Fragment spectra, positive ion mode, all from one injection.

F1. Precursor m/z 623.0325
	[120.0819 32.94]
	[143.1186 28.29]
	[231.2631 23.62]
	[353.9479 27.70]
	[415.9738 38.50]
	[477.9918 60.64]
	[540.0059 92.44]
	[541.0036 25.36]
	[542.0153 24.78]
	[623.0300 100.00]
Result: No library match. Formula: undetermined. Low-mass fragments fit 120.0819 C8H10N+. Often a marker: 120.0819 (phenylalanine immonium); isomers are possible. tR 231 s.

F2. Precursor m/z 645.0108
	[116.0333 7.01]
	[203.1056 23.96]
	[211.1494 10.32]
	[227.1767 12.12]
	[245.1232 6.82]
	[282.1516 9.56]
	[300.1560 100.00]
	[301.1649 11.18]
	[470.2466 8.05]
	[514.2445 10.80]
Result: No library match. Formula: undetermined. Low-mass fragments fit 116.0333 C4H6NO3+. tR 250 s.

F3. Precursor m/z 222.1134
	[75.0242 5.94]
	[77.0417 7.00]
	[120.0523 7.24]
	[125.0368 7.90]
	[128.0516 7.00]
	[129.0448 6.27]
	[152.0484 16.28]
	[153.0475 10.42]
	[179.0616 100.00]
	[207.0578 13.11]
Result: Tentative composition C12H16NO3+. A better scan would help confirm this. Some main peaks are unassigned, so the spectrum may be mixed. tR 290 s.

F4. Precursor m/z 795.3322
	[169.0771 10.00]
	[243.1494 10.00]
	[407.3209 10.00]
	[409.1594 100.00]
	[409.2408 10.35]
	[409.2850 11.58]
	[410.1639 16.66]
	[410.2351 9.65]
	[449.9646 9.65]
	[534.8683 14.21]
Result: Tentative composition C44H52NaO12+. Another ion of the same compound would help confirm this. tR 327 s.

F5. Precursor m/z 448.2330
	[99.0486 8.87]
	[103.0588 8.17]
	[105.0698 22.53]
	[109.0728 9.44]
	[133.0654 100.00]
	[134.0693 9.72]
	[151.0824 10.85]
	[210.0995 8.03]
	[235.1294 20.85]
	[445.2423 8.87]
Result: Tentative composition C24H34NO7+. Another ion of the same compound would help confirm this. tR 350 s.
Assigned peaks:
  133.0654: C9H9O+
  105.0698: C8H9+

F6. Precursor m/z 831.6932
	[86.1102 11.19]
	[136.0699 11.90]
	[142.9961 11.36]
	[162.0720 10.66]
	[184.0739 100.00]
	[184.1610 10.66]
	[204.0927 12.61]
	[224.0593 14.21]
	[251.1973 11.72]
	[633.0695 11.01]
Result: Tentatively the lipid SM 42:0;O4 (C47H97N2O8P, [M+H-H2O]+). tR 376 s.
Assigned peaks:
  251.1973: C11H27N2O4+
  184.0739: C5H15NO4P+

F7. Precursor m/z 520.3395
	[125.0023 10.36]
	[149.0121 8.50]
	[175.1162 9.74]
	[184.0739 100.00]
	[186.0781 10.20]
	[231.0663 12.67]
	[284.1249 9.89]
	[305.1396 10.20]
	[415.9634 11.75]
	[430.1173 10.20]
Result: Tentatively the lipid LPC 18:2 (C26H50NO7P, [M+H]+). tR 387 s.
Assigned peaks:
  284.1249: C10H23NO6P+
  231.0663: C13H11O4+
  184.0739: C5H15NO4P+

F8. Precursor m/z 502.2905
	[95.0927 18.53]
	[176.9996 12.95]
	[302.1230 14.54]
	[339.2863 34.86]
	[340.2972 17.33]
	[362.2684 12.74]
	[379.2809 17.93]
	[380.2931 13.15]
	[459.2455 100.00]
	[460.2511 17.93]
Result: Likely formula C23H46NO7P ([M+Na]+, ion C23H46NNaO7P+). tR 411 s.
Assigned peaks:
  459.2455: C21H41NaO7P+ (C2H5N lost)
  380.2931: C19H43NO4P+
  379.2809: C21H40NaO4+
  339.2863: C19H40NaO3+

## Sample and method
Species named by the depositors: Homo sapiens
MS platform: maXis
Preparation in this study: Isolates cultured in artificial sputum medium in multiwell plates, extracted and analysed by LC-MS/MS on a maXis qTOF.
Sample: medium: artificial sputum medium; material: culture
Project: CF Strains ASM Media
